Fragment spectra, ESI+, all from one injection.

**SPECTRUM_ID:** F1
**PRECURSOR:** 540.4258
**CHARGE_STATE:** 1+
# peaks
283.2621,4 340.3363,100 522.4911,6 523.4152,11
Composition C31H58NO6+; not identified further. This scan alone may not settle the call. RT = 35.6 min

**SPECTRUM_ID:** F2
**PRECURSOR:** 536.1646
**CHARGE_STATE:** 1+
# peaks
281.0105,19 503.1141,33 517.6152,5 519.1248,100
Likely siloxane background ion. This scan alone may not settle the call. (p = 0.93). RT = 35.6 min

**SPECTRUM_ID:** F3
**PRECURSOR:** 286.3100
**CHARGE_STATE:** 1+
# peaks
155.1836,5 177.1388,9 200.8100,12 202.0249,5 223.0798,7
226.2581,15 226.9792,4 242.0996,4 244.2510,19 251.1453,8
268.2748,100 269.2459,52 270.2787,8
Ion formula probably C18H40NO+. (p = 0.84). RT = 35.7 min

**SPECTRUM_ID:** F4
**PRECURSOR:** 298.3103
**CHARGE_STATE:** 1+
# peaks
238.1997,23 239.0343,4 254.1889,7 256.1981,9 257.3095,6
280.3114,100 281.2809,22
Ion formula probably C19H40NO+. RT = 35.8 min

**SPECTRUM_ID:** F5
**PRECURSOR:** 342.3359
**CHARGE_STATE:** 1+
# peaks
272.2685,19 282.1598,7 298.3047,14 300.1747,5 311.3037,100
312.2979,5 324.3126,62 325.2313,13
Ion formula probably C21H44NO2+. Some main peaks are unassigned, so the spectrum may be mixed. RT = 35.8 min

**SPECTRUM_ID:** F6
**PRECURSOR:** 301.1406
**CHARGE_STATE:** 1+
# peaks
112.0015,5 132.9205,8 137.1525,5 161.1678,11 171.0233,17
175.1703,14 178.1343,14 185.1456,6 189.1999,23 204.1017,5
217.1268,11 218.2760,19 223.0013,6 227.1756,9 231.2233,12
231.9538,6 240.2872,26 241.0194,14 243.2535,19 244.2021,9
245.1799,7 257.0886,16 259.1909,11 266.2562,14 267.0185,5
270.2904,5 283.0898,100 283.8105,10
Ion formula probably C16H22NaO4+. RT = 35.9 min

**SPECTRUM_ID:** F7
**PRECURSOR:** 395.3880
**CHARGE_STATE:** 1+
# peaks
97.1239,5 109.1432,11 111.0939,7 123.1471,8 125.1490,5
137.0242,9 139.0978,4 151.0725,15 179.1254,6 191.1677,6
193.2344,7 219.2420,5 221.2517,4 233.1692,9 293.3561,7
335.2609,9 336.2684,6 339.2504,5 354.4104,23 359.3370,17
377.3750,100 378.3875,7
Composition C26H51O2+; not identified further. This scan alone may not settle the call. RT = 36.0 min

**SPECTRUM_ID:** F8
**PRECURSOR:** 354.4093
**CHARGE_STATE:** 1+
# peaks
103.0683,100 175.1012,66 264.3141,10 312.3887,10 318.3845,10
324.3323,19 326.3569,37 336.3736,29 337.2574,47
Ion formula probably C24H52N+. Some main peaks are unassigned, so the spectrum may be mixed. RT = 36.0 min

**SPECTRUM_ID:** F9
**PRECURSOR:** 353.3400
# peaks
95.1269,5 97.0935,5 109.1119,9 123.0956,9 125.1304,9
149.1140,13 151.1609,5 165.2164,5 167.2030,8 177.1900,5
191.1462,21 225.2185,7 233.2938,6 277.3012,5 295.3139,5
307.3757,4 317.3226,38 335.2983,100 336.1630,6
Ion formula probably C23H45O2+. This scan alone may not settle the call. RT = 36.1 min

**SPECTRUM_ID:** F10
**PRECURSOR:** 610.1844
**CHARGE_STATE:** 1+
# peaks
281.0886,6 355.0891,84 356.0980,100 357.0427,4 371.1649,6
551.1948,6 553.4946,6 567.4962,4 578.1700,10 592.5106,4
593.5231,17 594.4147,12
Likely siloxane background ion. This scan alone may not settle the call. (p = 0.93). RT = 36.1 min

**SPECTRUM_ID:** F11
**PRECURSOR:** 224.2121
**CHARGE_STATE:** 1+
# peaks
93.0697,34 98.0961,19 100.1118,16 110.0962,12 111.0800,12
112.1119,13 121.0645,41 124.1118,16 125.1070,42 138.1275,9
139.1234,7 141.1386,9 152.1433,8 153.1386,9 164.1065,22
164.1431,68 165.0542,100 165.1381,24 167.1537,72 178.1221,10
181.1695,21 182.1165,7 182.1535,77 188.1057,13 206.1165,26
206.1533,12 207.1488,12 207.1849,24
Ion formula probably C13H26N3+. The call may need more than this one scan. (p = 0.79). RT = 36.1 min.
Annotated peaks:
m/z 93.0697 C7H9+
m/z 98.0961 C6H12N+
m/z 100.1118 C6H14N+
m/z 110.0962 C7H12N+
m/z 112.1119 C7H14N+
m/z 124.1118 C8H14N+
m/z 125.1070 C7H13N2+ (loss of C6H13N)
m/z 138.1275 C9H16N+ (loss of C4H10N2)
m/z 139.1234 C8H15N2+ (loss of C5H11N)
m/z 141.1386 C8H17N2+ (loss of C5H9N)
m/z 152.1433 C10H18N+ (loss of C3H8N2)
m/z 153.1386 C9H17N2+ (loss of C4H9N)
m/z 164.1431 C11H18N+ (loss of C2H8N2)
m/z 165.1381 C10H17N2+ (loss of C3H9N)
m/z 167.1537 C10H19N2+ (loss of C3H7N)
m/z 181.1695 C11H21N2+ (loss of C2H5N)
m/z 207.1849 C13H23N2+ (loss of NH3)

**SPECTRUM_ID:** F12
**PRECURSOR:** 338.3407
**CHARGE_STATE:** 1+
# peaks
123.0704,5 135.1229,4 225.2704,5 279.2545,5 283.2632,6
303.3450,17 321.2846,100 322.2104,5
Composition C22H44NO+; not identified further. This scan alone may not settle the call. Some main peaks are unassigned, so the spectrum may be mixed. RT = 36.1 min

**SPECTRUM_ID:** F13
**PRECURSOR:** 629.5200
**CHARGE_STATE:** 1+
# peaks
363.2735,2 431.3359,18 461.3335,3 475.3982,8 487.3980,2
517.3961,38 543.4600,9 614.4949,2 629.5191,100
Candidate ion formulas, none certain: C34H69N4O6+ 0.13. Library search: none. RT = 36.2 min

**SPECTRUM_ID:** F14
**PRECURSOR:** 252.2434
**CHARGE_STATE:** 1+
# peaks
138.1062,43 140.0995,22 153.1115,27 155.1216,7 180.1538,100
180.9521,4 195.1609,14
Composition C15H30N3+; not identified further. This scan alone may not settle the call. Some main peaks are unassigned, so the spectrum may be mixed. RT = 36.3 min

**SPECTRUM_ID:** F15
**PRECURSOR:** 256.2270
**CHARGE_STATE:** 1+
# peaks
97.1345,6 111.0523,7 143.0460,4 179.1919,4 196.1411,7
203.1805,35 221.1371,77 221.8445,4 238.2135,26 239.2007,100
Composition C15H30NO2+; not identified further. RT = 36.5 min

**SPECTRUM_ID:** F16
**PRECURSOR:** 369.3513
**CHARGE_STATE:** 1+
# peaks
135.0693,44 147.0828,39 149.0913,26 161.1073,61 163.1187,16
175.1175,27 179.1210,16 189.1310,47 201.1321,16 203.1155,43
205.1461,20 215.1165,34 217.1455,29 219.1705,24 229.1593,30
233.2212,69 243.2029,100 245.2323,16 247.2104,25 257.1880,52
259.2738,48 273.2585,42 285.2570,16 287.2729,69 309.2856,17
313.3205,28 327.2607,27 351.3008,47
Small ions: 161.1073 C10H13N2+, 149.0913 C5H13N2O3+. Formula: undetermined. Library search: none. RT = 36.7 min

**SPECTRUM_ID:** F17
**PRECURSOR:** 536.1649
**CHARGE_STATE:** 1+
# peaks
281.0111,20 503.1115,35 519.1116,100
Likely siloxane background ion. This scan alone may not settle the call. (p = 0.93). RT = 36.8 min

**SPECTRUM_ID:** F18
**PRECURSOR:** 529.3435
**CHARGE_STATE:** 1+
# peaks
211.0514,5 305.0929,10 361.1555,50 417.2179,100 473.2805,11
Ion formula probably C32H50O4P+. (p = 0.52). RT = 36.8 min.
Annotated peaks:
m/z 211.0514 C10H12O3P+
m/z 305.0929 C16H18O4P+
m/z 361.1555 C20H26O4P+
m/z 417.2179 C24H34O4P+
m/z 473.2805 C28H42O4P+ (loss of C4H8)

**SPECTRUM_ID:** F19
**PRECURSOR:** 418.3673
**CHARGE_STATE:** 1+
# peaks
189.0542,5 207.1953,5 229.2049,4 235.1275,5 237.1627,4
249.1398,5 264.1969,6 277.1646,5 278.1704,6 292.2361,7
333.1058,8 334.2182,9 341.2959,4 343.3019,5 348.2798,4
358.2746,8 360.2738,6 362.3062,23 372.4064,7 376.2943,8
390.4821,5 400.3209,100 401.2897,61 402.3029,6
Ion formula probably C27H48NO2+. Some main peaks are unassigned, so the spectrum may be mixed. RT = 36.8 min

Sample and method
Organism: Homo sapiens
Instrument: LTQ Orbitrap Velos
Extract: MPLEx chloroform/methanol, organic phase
Time: 0 h
Method: lipidomics, positive mode, LTQ Orbitrap Velos, HSS T3 column
Material: primary human airway epithelial cells
Treatment: icMERS-CoV infection
Study: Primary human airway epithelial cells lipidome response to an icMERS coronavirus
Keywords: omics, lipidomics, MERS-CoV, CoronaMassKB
